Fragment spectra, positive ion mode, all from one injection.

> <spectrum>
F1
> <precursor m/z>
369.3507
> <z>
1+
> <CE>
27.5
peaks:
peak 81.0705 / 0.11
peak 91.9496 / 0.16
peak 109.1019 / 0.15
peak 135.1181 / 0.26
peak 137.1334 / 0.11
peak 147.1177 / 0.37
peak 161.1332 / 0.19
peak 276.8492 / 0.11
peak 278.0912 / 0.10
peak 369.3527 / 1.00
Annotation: Ion formula C27H45+; adduct and structure open. Likely class: Steroids and steroid derivatives. A better scan would help confirm this. (p = 0.94). It comes off at 18.5 min.
Structure candidates, most likely first: Cholesterol, CC(C)CCCC(C)C1CCC2C3CC=C4CC(O)CCC4(C)C3CCC12C as [M+H-H2O]+ 7%; CC(C)=CCCC(C)C1CCC2C3CC=C4CCCCC4(C)C3CCC12C as [M+H]+ 4%; C=CC(C(C)C)C(C)C1CCC2C3CC=C4CCCCC4(C)C3CCC12C as [M+H]+ 4%; C=C(C)CCC(C)C1CCC2C3CC=C4CC(C)CCC4(C)C3CCC12C as [M+H]+ 3%; other 82%
Annotated peaks: 81.0705 C6H9+; 109.1019 C8H13+; 135.1181 C10H15+; 137.1334 C10H17+; 147.1177 C11H15+; 161.1332 C12H17+; 369.3527 C27H45+ (precursor)

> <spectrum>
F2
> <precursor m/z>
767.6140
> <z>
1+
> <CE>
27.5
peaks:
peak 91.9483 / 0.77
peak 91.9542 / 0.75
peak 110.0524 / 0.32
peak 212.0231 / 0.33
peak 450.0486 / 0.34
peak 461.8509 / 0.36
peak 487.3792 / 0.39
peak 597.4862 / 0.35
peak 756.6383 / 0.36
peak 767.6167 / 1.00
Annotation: Ion formula C47H84NaO6+; adduct and structure open. A better scan would help confirm this. Some main peaks are unassigned, so the spectrum may be mixed. It comes off at 18.4 min.

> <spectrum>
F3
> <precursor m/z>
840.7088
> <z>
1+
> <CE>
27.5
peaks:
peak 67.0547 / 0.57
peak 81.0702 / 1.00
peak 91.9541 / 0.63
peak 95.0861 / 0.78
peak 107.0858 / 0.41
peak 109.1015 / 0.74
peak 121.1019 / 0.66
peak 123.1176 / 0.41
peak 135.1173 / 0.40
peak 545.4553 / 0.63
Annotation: Tentative composition C53H94NO6+. (p = 0.54). It comes off at 18.4 min.
Annotated peaks: 67.0547 C5H7+; 81.0702 C6H9+; 95.0861 C7H11+; 107.0858 C8H11+; 109.1015 C8H13+; 121.1019 C9H13+; 123.1176 C9H15+; 135.1173 C10H15+; 545.4553 C35H61O4+

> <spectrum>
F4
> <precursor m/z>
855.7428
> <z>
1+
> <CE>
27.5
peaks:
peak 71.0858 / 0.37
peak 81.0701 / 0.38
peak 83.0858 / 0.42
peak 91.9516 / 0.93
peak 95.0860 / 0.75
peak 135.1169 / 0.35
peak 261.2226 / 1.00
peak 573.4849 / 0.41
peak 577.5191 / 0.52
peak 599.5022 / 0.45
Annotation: C55H99O6+; most likely C55H98O6 as [M+H]+. No structure assigned. A better scan would help confirm this. (p = 0.71). It comes off at 18.4 min.
Annotated peaks: 71.0858 C5H11+; 81.0701 C6H9+; 83.0858 C6H11+; 95.0860 C7H11+; 135.1169 C10H15+; 261.2226 C18H29O+; 577.5191 C37H69O4+; 599.5022 C39H67O4+

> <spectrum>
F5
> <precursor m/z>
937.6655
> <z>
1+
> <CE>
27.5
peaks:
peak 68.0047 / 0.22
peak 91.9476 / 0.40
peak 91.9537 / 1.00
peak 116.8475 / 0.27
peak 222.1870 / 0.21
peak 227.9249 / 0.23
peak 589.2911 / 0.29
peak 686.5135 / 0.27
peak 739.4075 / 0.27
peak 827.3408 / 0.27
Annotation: Tentative composition C59H94KO6+. Another ion of the same compound would help confirm this. Some main peaks are unassigned, so the spectrum may be mixed. It comes off at 18.5 min.

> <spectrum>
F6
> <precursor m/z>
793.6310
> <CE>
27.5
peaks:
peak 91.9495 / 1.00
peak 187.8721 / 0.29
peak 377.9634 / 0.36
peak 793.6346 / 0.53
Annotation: Ion formula C49H86NaO6+; adduct and structure open. Another ion of the same compound would help confirm this. Some main peaks are unassigned, so the spectrum may be mixed. It comes off at 18.4 min.

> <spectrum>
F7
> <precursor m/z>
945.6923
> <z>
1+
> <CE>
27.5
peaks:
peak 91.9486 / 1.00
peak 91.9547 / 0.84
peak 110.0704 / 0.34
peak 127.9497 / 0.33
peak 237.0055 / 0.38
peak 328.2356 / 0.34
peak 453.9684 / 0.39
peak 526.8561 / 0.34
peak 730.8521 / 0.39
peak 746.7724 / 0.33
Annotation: Ion formula C61H94NaO6+; adduct and structure open. Another ion of the same compound would help confirm this. Some main peaks are unassigned, so the spectrum may be mixed. It comes off at 18.6 min.

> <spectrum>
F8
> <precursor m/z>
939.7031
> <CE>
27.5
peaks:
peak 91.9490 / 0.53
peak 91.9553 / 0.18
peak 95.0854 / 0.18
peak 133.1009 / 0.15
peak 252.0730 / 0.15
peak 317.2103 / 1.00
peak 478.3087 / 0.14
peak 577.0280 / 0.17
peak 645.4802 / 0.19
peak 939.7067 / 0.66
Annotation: Small ions: 95.0854 C7H11+. No confident formula. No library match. It comes off at 18.3 min.

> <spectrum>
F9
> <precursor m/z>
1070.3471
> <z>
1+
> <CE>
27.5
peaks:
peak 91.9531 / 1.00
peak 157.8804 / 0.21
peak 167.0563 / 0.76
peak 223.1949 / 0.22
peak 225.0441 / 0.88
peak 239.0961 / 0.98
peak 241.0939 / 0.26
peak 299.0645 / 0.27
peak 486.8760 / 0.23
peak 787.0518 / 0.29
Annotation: Reads as siloxane background ion. (p = 0.95). It comes off at 18.3 min.

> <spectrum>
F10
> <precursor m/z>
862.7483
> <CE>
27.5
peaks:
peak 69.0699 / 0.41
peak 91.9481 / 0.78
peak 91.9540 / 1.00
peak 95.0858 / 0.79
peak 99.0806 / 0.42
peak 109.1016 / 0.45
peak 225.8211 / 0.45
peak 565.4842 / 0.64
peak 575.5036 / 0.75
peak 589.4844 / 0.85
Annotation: Ion formula C53H100NO7+; adduct and structure open. A better scan would help confirm this. (p = 0.93). It comes off at 18.4 min.
Annotated peaks: 69.0699 C5H9+; 95.0858 C7H11+; 99.0806 C6H11O+; 109.1016 C8H13+; 565.4842 C35H65O5+; 575.5036 C37H67O4+; 589.4844 C37H65O5+

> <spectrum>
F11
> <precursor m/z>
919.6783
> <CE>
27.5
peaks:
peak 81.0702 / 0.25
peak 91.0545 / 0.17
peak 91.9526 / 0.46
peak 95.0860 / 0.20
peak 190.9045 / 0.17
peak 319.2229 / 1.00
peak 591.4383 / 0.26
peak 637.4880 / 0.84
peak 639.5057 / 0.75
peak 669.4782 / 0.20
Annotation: Ion formula C59H92NaO6+; adduct and structure open. Another ion of the same compound would help confirm this. The spectrum may be mixed. It comes off at 18.3 min.

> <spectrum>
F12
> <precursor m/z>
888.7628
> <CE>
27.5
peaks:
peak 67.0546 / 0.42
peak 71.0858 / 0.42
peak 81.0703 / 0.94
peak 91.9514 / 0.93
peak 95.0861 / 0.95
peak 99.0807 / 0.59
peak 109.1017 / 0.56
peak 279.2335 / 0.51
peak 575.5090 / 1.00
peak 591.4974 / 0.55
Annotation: Tentative composition C55H102NO7+. It comes off at 18.6 min.
Annotated peaks: 67.0546 C5H7+; 71.0858 C5H11+; 81.0703 C6H9+; 95.0861 C7H11+; 99.0807 C6H11O+; 109.1017 C8H13+; 279.2335 C18H31O2+; 575.5090 C37H67O4+; 591.4974 C37H67O5+

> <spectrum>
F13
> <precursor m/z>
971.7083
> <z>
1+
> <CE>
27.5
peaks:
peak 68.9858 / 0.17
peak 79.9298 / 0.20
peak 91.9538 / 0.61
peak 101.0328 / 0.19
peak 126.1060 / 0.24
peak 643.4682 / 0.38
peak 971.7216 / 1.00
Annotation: Tentative composition C63H96NaO6+. Another ion of the same compound would help confirm this. Some main peaks are unassigned, so the spectrum may be mixed. It comes off at 18.4 min.

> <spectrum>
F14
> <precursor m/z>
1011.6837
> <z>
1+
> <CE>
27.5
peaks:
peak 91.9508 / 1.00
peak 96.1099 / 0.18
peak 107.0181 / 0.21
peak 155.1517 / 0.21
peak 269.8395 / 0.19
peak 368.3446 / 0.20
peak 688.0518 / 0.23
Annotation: Tentative composition C65H96KO6+. Another ion of the same compound would help confirm this. Some main peaks are unassigned, so the spectrum may be mixed. It comes off at 18.3 min.

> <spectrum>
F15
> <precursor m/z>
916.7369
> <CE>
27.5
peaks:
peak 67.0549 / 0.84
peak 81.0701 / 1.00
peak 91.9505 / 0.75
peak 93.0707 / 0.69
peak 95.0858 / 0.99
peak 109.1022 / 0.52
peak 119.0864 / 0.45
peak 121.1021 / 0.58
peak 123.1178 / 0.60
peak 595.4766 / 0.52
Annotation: Tentative composition C59H98NO6+. (p = 0.86). It comes off at 18.4 min.
Annotated peaks: 67.0549 C5H7+; 81.0701 C6H9+; 93.0707 C7H9+; 95.0858 C7H11+; 109.1022 C8H13+; 119.0864 C9H11+; 121.1021 C9H13+; 123.1178 C9H15+

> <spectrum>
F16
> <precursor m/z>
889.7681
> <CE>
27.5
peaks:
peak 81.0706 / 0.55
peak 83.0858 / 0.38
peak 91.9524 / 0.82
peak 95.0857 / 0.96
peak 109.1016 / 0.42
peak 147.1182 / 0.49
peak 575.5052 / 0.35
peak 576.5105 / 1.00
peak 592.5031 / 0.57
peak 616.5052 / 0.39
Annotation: Tentative composition C55H102NO7+. It comes off at 18.3 min.

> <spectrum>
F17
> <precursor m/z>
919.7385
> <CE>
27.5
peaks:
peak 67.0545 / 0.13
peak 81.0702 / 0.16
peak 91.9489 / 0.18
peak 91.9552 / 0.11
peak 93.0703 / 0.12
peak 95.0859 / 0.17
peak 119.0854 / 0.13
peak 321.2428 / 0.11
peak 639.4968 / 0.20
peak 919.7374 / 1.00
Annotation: Tentative composition C57H100NaO7+. It comes off at 18.5 min.
Annotated peaks: 67.0545 C5H7+; 81.0702 C6H9+; 93.0703 C7H9+; 95.0859 C7H11+; 119.0854 C9H11+; 919.7374 C57H100NaO7+ (precursor)

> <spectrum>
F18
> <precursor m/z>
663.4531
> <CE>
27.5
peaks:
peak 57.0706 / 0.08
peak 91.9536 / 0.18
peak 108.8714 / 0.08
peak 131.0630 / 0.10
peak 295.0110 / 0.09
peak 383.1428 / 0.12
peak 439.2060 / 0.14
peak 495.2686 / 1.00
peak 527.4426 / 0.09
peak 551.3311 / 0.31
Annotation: [M+H]+ of C42H63O4P; probably Tris(2,4-di-tert-butylphenyl)phosphate, CC(C)(C)c1ccc(OP(=O)(Oc2ccc(C(C)(C)C)cc2C(C)(C)C)Oc2ccc(C(C)(C)C)cc2C(C)(C)C)c(C(C)(C)C)c1 or a near isomer. (p = 0.84). It comes off at 18.5 min.
Structure candidates for C42H63O4P [M+H]+, most likely first: Tris(2,4-di-tert-butylphenyl)phosphate, CC(C)(C)c1ccc(OP(=O)(Oc2ccc(C(C)(C)C)cc2C(C)(C)C)Oc2ccc(C(C)(C)C)cc2C(C)(C)C)c(C(C)(C)C)c1 37%; tris(3,5-ditert-butylphenyl) phosphate, CC(C)(C)c1cc(OP(=O)(Oc2cc(C(C)(C)C)cc(C(C)(C)C)c2)Oc2cc(C(C)(C)C)cc(C(C)(C)C)c2)cc(C(C)(C)C)c1 4%; other 59%
Annotated peaks: 57.0706 C4H9+; 383.1428 C22H24O4P+; 439.2060 C26H32O4P+; 495.2686 C30H40O4P+; 551.3311 C34H48O4P+

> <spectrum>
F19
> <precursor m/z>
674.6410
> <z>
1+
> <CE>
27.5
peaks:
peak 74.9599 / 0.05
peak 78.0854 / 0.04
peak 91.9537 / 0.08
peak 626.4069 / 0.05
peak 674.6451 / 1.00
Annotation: Ion formula C42H85NNaO3+; adduct and structure open. Another ion of the same compound would help confirm this. It comes off at 18.4 min.

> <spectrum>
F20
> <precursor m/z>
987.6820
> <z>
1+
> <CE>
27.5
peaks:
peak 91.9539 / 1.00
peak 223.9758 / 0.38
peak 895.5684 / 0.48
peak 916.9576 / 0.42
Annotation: Tentative composition C63H96KO6+. Another ion of the same compound would help confirm this. Some main peaks are unassigned, so the spectrum may be mixed. It comes off at 18.5 min.

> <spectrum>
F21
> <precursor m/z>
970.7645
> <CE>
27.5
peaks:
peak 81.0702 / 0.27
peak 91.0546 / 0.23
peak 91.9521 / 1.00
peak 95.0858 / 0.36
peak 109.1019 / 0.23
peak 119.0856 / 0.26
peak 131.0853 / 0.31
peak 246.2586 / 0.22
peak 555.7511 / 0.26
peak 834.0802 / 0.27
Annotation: Small ions: 119.0856 C9H11+, 109.1019 C8H13+, 95.0858 C7H11+, 91.0546 C7H7+, 81.0702 C6H9+. Commonly read as 91.0546 (benzyl or tropylium), though other structures fit. No confident formula. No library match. It comes off at 18.5 min.

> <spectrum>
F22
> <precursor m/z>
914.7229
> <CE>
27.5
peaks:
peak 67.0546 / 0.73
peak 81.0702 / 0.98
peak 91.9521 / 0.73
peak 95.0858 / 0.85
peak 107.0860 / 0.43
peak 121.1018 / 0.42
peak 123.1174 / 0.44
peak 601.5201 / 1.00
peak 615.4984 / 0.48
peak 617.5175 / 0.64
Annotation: C59H96NO6+; most likely C59H92O6 as [M+NH4]+. No structure assigned. Likely class: Glycerolipids. A better scan would help confirm this. (p = 0.89). It comes off at 18.3 min.
Annotated peaks: 67.0546 C5H7+; 81.0702 C6H9+; 95.0858 C7H11+; 107.0860 C8H11+; 121.1018 C9H13+; 123.1174 C9H15+; 601.5201 C39H69O4+; 615.4984 C39H67O5+; 617.5175 C39H69O5+

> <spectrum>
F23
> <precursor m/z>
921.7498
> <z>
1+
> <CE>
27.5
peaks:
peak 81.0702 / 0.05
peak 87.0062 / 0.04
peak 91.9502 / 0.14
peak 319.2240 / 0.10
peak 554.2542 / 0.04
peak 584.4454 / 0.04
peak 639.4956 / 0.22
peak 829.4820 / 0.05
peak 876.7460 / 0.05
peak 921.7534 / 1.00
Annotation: Tentative composition C57H102NaO7+. It comes off at 18.4 min.
Annotated peaks: 81.0702 C6H9+; 87.0062 CH4NaO3+; 319.2240 C18H32NaO3+; 921.7534 C57H102NaO7+ (precursor)

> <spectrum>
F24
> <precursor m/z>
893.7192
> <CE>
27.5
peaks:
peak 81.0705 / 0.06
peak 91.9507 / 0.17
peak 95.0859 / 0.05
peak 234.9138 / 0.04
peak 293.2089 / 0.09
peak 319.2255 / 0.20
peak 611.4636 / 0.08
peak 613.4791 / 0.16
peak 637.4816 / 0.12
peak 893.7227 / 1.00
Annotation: Tentative composition C55H98NaO7+. It comes off at 18.4 min.
Annotated peaks: 81.0705 C6H9+; 95.0859 C7H11+; 293.2089 C16H30NaO3+; 611.4636 C37H64NaO5+; 613.4791 C37H66NaO5+; 637.4816 C39H66NaO5+; 893.7227 C55H98NaO7+ (precursor)

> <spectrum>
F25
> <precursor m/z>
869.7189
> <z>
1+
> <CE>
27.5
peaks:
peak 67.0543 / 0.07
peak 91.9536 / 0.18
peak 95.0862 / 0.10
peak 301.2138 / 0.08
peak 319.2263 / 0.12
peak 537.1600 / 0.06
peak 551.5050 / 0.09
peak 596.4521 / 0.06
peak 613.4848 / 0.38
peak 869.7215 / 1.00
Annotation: Small ions: 95.0862 C7H11+, 67.0543 C5H7+. No confident formula. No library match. It comes off at 18.4 min.

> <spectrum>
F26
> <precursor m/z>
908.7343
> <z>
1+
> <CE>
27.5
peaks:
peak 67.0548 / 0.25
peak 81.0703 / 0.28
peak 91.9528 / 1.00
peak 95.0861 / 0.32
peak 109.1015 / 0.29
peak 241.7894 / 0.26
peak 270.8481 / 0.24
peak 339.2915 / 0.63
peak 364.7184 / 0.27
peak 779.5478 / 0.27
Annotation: Small ions: 109.1015 C8H13+, 95.0861 C7H11+, 81.0703 C6H9+, 67.0548 C5H7+. No confident formula. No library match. It comes off at 18.5 min.

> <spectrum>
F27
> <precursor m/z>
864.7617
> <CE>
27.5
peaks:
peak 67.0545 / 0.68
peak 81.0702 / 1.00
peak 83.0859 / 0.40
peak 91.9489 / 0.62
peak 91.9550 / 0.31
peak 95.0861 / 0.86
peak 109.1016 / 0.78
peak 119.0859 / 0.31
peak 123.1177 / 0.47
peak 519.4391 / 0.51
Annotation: Tentative composition C53H100NO7+. What was isolated is the M+2 isotope of that ion. (p = 0.51) The spectrum may be mixed. It comes off at 18.4 min.

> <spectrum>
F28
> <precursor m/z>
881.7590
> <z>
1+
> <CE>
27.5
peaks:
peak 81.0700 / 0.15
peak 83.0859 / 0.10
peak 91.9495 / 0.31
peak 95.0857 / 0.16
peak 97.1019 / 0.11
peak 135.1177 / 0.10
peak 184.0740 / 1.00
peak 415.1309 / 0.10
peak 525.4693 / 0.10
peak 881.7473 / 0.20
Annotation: Small ions: 135.1177 C10H15+, 97.1019 C7H13+, 95.0857 C7H11+, 83.0859 C6H11+, 81.0700 C6H9+. No confident formula. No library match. It comes off at 18.3 min.

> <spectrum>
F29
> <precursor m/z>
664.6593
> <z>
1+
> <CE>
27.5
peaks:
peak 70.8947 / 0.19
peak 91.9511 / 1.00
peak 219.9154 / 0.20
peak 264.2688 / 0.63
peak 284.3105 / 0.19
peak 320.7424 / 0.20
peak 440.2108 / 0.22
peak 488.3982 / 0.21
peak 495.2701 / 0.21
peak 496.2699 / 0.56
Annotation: Tentative composition C43H86NO3+. Some main peaks are unassigned, so the spectrum may be mixed. It comes off at 18.5 min.

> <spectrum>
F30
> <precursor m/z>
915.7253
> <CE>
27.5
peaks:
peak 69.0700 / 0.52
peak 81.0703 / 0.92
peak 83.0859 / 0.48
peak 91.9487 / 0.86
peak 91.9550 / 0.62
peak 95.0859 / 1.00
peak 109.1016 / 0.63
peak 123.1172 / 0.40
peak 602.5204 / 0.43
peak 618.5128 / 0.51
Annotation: Tentative composition C59H96NO6+. What was isolated is the M+1 isotope of that ion. (p = 0.83) The spectrum may be mixed. It comes off at 18.4 min.

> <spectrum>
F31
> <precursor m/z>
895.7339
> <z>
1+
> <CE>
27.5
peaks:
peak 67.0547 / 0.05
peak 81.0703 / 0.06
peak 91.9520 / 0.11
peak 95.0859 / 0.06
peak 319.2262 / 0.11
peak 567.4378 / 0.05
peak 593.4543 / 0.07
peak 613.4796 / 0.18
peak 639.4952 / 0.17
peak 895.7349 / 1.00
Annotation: Tentative composition C55H100NaO7+. It comes off at 18.4 min.
Annotated peaks: 67.0547 C5H7+; 81.0703 C6H9+; 95.0859 C7H11+; 567.4378 C35H60NaO4+; 593.4543 C37H62NaO4+; 613.4796 C37H66NaO5+; 639.4952 C39H68NaO5+; 895.7349 C55H100NaO7+ (precursor)

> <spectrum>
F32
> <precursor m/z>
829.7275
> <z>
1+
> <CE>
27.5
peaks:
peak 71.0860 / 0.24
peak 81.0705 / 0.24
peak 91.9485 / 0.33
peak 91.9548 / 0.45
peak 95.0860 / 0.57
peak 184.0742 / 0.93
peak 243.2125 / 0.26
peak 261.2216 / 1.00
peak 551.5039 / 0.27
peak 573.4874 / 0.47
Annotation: Small ions: 95.0860 C7H11+, 81.0705 C6H9+, 71.0860 C5H11+. No confident formula. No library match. It comes off at 18.4 min.

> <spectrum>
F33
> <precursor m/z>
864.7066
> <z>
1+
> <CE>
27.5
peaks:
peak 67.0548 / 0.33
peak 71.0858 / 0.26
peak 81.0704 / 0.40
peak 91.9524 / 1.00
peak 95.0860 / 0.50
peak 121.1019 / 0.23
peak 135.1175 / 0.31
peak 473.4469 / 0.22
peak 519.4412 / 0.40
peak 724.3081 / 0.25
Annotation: Tentative composition C55H94NO6+. (p = 0.66). It comes off at 18.4 min.
Annotated peaks: 67.0548 C5H7+; 71.0858 C5H11+; 81.0704 C6H9+; 95.0860 C7H11+; 121.1019 C9H13+; 135.1175 C10H15+; 519.4412 C33H59O4+

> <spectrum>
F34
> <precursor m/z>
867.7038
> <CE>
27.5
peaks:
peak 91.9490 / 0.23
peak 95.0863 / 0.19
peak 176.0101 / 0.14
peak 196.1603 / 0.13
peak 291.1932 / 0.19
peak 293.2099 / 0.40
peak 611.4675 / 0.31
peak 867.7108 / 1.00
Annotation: Tentative composition C53H96NaO7+. It comes off at 18.3 min.
Annotated peaks: 95.0863 C7H11+; 291.1932 C16H28NaO3+; 293.2099 C16H30NaO3+; 611.4675 C37H64NaO5+; 867.7108 C53H96NaO7+ (precursor)

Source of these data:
Sample origin: Mus musculus
Acquired on: Thermo Q Exactive Orbitrap
Medium: control diet
Treatment: vehicle
Material: blood plasma
This injection: sample source: Plasma; diet: ctrl; chromatography: Reversed phase; Thermo Acclaim C30 (150 x 2.1mm,3um)
Project: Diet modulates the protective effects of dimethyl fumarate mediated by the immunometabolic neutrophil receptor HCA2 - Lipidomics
